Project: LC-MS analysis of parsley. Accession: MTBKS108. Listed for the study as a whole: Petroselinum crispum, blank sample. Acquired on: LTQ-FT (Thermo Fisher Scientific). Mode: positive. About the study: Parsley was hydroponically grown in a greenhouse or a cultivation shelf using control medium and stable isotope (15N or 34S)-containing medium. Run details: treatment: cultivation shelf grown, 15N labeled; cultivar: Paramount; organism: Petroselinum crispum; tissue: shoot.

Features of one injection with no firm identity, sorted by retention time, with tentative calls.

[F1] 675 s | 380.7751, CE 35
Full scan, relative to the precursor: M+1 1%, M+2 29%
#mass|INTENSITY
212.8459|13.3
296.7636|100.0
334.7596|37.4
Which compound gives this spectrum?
Reads as inorganic or metal-containing ion. A better scan would help confirm this.

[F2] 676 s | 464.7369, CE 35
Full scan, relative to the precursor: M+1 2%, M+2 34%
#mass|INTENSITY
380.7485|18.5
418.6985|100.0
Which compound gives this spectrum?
Reads as inorganic or metal-containing ion. A better scan would help confirm this.

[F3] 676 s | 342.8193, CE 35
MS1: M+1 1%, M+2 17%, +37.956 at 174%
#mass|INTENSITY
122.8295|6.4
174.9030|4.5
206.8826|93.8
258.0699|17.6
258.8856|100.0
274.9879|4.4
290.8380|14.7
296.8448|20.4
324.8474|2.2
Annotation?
Reads as inorganic or metal-containing ion.

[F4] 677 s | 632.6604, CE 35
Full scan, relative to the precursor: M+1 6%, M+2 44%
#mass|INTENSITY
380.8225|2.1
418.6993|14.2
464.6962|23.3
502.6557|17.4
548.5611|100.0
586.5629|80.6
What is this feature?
Reads as inorganic or metal-containing ion.

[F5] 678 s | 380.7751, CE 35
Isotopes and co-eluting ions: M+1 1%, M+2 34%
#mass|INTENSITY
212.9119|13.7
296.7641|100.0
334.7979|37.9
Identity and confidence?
Reads as inorganic or metal-containing ion. A better scan would help confirm this.

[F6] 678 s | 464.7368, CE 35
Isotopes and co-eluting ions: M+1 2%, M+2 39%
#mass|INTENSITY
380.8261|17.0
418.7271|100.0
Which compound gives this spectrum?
Reads as inorganic or metal-containing ion. A better scan would help confirm this.

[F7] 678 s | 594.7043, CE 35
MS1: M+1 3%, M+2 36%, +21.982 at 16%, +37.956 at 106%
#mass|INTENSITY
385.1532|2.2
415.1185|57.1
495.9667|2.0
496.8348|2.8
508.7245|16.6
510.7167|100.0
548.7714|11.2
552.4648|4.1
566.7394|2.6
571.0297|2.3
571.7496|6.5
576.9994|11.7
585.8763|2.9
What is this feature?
Reads as inorganic or metal-containing ion.

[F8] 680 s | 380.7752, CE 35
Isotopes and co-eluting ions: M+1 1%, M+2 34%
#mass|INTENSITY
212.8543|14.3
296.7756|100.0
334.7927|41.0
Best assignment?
Reads as inorganic or metal-containing ion. A better scan would help confirm this.

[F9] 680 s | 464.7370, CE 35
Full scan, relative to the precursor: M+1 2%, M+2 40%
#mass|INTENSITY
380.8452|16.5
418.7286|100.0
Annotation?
Reads as inorganic or metal-containing ion. A better scan would help confirm this.

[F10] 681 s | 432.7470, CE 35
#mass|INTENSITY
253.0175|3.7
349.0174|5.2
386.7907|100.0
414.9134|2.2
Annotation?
Reads as inorganic or metal-containing ion.

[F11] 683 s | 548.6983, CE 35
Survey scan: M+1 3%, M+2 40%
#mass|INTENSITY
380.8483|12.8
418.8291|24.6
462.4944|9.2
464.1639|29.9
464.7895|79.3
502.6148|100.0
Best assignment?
Reads as inorganic or metal-containing ion.

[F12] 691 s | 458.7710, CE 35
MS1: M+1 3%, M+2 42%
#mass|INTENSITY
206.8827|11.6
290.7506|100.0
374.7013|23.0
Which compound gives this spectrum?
Reads as inorganic or metal-containing ion.

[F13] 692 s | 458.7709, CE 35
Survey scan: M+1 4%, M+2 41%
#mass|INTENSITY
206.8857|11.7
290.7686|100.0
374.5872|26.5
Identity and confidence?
Reads as inorganic or metal-containing ion. A better scan would help confirm this.

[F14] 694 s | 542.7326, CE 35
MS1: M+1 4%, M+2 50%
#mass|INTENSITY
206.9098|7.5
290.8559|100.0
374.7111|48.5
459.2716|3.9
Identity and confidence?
Reads as inorganic or metal-containing ion. A better scan would help confirm this.

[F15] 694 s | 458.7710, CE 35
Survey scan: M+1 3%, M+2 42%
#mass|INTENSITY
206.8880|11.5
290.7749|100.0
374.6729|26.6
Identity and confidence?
Reads as inorganic or metal-containing ion. A better scan would help confirm this.

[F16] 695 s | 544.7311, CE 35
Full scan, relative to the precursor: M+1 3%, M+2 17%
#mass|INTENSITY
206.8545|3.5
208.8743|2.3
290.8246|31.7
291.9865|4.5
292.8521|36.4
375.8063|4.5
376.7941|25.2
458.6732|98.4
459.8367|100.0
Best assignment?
Reads as inorganic or metal-containing ion.

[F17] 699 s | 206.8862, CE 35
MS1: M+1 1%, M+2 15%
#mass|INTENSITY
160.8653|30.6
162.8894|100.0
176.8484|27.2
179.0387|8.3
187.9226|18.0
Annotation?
Reads as inorganic or metal-containing ion.

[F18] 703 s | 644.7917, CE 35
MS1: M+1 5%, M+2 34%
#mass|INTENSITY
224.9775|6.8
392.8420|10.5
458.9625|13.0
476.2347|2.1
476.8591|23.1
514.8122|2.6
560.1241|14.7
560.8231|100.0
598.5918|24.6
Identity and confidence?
Reads as inorganic or metal-containing ion.

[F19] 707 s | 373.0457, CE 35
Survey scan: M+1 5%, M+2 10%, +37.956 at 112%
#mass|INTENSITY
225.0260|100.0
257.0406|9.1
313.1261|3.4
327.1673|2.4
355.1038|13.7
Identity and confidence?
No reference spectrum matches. Candidate ion formulas, none certain: C12H13N4O8S+ 0.12.

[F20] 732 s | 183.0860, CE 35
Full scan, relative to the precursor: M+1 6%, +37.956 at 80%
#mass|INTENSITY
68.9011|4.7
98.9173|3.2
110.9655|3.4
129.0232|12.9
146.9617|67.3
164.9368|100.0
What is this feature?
Ion formula probably C6H15O6+. Some main peaks are unassigned, so the spectrum may be mixed.

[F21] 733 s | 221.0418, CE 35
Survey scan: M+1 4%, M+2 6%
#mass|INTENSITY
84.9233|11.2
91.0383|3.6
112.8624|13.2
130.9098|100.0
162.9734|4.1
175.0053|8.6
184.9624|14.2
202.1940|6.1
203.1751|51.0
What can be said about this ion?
Reads as inorganic or metal-containing ion.

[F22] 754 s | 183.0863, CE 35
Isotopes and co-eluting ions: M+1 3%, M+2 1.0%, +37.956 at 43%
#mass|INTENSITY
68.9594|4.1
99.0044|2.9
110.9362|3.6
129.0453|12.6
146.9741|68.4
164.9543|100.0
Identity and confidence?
Ion formula probably C6H15O6+. A better scan would help confirm this. Some main peaks are unassigned, so the spectrum may be mixed.

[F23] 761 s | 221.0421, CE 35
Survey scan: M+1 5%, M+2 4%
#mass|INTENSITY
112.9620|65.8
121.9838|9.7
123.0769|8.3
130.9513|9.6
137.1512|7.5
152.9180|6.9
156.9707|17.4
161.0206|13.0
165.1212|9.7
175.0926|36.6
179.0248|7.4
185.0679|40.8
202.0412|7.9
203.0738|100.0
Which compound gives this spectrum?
Ion formula probably C6H14KO6+. Another ion of the same compound would help confirm this. Some main peaks are unassigned, so the spectrum may be mixed.

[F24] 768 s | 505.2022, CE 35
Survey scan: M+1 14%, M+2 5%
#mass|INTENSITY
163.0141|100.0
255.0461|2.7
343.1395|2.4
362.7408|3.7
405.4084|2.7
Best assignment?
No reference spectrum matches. Candidate ion formulas, none certain: C21H33N2O12+ 0.78.

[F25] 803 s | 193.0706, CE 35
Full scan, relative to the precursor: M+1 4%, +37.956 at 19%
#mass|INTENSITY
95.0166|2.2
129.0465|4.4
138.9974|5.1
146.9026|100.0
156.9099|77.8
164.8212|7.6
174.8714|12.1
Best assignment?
Ion formula probably C7H13O6+. A better scan would help confirm this. Some main peaks are unassigned, so the spectrum may be mixed.

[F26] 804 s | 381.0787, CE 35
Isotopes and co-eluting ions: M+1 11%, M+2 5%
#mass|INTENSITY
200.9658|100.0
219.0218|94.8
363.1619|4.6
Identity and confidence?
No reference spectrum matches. Candidate ion formulas, none certain: C12H17N2O12+ 0.11.

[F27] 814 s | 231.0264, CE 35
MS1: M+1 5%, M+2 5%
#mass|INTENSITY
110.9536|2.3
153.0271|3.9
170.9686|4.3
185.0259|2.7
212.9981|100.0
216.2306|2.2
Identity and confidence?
Ion formula probably C5H12O8P+. Some main peaks are unassigned, so the spectrum may be mixed.

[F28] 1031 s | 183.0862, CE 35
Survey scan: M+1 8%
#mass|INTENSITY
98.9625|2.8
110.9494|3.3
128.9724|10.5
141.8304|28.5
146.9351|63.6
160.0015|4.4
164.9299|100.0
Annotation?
Ion formula probably C6H15O6+. A better scan would help confirm this. Some main peaks are unassigned, so the spectrum may be mixed.

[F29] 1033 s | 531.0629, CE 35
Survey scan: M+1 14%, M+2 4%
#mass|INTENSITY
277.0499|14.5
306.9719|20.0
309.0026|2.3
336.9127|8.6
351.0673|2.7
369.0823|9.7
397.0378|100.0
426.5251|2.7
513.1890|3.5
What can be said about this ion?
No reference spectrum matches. No formula scored well.
